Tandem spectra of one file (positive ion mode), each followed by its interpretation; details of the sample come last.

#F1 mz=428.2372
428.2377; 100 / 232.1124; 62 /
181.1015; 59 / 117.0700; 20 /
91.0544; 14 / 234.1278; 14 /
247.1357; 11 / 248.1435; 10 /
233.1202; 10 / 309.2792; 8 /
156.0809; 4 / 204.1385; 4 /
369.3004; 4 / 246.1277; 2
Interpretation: By mass alone: 156.0809 C11H10N+, 117.0700 C9H9+, 91.0544 C7H7+. Possible markers: 91.0544 (benzyl or tropylium). Tentative formulas, best first: C24H34N3O2S+ (score 0.22, explains 91%). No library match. Retention 1588 s.

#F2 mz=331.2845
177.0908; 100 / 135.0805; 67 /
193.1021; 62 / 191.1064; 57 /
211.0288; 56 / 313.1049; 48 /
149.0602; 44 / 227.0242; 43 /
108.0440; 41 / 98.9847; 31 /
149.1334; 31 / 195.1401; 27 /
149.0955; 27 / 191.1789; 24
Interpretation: Ion formula probably C19H39O4+. Retention 1603 s.

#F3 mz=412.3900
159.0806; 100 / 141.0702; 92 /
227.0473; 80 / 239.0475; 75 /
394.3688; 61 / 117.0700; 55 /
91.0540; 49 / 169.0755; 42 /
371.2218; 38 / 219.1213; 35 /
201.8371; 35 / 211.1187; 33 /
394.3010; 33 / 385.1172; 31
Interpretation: By mass alone: 141.0702 C11H9+, 117.0700 C9H9+, 91.0540 C7H7+. Possible markers: 91.0540 (benzyl or tropylium). Formula: undetermined. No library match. Retention 1604 s.

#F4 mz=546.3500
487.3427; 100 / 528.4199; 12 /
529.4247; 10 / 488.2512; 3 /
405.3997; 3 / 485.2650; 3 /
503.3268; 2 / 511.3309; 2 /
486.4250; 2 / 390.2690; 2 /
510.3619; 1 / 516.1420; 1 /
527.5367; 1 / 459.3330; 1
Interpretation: A weak lead: LPC 18:0, C26H54NO7P, [M+Na]+. This scan alone may not settle the call. Retention 1610 s.

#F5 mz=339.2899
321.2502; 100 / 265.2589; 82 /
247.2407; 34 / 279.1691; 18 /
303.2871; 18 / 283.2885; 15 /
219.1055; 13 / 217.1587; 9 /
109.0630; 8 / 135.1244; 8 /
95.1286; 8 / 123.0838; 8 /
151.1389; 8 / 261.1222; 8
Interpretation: Likely formula C21H38O3 ([M+H]+, ion C21H39O3+). Some main peaks are unassigned, so the spectrum may be mixed. Retention 1633 s.

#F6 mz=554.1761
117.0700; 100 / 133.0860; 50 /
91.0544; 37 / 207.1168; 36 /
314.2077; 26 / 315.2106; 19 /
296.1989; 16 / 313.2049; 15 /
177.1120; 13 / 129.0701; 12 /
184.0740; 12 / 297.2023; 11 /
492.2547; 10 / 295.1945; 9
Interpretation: By mass alone: 129.0701 C10H9+, 117.0700 C9H9+, 91.0544 C7H7+. Possible markers: 91.0544 (benzyl or tropylium). Formula: undetermined. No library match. Retention 1633 s.

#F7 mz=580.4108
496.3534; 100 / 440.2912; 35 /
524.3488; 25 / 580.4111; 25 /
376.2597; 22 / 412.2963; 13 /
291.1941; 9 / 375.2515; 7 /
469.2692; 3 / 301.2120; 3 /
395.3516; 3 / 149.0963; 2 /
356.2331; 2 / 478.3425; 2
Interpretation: Ion formula probably C35H54N3O4+. Retention 1636 s.
Annotated peaks: 580.4111 precursor | 524.3488 C31H46N3O4+ (C4H8 lost) | 496.3534 C30H46N3O3+ (C5H8O lost) | 440.2912 C26H38N3O3+ (C9H16O lost) | 412.2963 C25H38N3O2+ (C10H16O2 lost) | 376.2597 C21H34N3O3+

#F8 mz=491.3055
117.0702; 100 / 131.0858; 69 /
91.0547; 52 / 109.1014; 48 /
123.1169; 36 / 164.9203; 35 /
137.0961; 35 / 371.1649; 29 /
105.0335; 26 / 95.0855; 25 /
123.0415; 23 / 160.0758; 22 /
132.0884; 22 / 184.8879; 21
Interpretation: By mass alone: 131.0858 C10H11+, 123.1169 C9H15+, 117.0702 C9H9+, 109.1014 C8H13+, 95.0855 C7H11+, 91.0547 C7H7+. Possible markers: 91.0547 (benzyl or tropylium). Formula: undetermined. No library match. Retention 1640 s.

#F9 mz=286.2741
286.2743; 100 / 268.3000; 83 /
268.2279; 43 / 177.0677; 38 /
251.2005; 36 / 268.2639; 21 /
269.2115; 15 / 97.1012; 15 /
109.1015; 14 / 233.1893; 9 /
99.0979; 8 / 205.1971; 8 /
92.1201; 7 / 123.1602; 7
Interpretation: Ion formula probably C17H36NO2+. Retention 1641 s.

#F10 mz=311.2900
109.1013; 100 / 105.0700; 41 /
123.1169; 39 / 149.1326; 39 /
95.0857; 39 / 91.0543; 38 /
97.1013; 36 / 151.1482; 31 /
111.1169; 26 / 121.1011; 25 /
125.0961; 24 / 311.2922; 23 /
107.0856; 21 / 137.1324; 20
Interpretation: By mass alone: 111.1169 C8H15+, 109.1013 C8H13+, 107.0856 C8H11+, 105.0700 C8H9+, 97.1013 C7H13+, 95.0857 C7H11+, 91.0543 C7H7+. Possible markers: 91.0543 (benzyl or tropylium). Formula: undetermined. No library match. Retention 1646 s.

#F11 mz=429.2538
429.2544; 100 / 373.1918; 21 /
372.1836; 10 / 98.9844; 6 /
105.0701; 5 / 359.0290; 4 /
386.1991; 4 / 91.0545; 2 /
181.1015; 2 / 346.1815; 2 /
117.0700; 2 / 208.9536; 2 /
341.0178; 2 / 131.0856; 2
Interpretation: Ion formula probably C28H33N2O2+. Retention 1650 s.
Annotated peaks: 429.2544 precursor | 386.1991 C25H26N2O2+• | 373.1918 C24H25N2O2+ (C4H8 lost) | 372.1836 C24H24N2O2+• | 346.1815 C23H24NO2+ (C5H9N lost) | 181.1015 C14H13+ | 131.0856 C10H11+ | 117.0700 C9H9+ | 105.0701 C8H9+ | 91.0545 C7H7+

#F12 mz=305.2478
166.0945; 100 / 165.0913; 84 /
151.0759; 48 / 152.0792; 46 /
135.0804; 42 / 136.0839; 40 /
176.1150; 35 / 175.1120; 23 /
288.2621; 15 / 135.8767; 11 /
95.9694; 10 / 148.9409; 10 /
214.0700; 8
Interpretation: The ion is C20H33O2+. Retention 1656 s.

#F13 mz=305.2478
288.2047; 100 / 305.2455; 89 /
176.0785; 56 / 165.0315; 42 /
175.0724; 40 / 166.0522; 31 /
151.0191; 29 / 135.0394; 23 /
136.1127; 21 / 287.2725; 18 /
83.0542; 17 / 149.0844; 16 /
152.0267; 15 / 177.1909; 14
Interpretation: Formula: undetermined. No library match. Retention 1657 s.

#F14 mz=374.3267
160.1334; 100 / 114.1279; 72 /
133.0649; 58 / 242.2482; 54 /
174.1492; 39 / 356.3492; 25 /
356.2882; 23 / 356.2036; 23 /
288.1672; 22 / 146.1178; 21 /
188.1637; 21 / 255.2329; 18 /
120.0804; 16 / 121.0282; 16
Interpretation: Ion formula probably C21H44NO4+. Retention 1665 s.
Annotated peaks: 255.2329 C16H31O2+ (C5H13NO2 lost) | 242.2482 C15H32NO+ (C6H12O3 lost) | 174.1492 C9H20NO2+ | 160.1334 C8H18NO2+ | 146.1178 C7H16NO2+ | 133.0649 C9H9O+ | 120.0804 C8H10N+ | 114.1279 C7H16N+

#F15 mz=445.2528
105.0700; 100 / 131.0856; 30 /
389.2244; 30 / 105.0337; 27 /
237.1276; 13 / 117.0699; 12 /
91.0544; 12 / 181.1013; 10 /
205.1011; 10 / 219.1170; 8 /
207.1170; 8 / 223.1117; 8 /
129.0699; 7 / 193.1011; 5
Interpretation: By mass alone: 131.0856 C10H11+, 129.0699 C10H9+, 117.0699 C9H9+, 105.0700 C8H9+, 91.0544 C7H7+. Tentative formulas, best first: C25H37N2O3S+ (score 0.33, explains 95%); C21H37N2O8+ (score 0.12, explains 87%). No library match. Retention 1671 s.

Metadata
Organism: Homo sapiens
Instrument: LTQ Orbitrap Velos
Study design: Lipidomics of primary human airway epithelial cells infected with recombinant icMERS-CoV or mock-treated, sampled over a 0 to 48 h time course. The design compares infected with time-matched mock cells to define the host lipid response.
Material: primary human airway epithelial cells
Extract: MPLEx chloroform/methanol, lipid phase
Time: 36 h
Treatment: mock infection
Method: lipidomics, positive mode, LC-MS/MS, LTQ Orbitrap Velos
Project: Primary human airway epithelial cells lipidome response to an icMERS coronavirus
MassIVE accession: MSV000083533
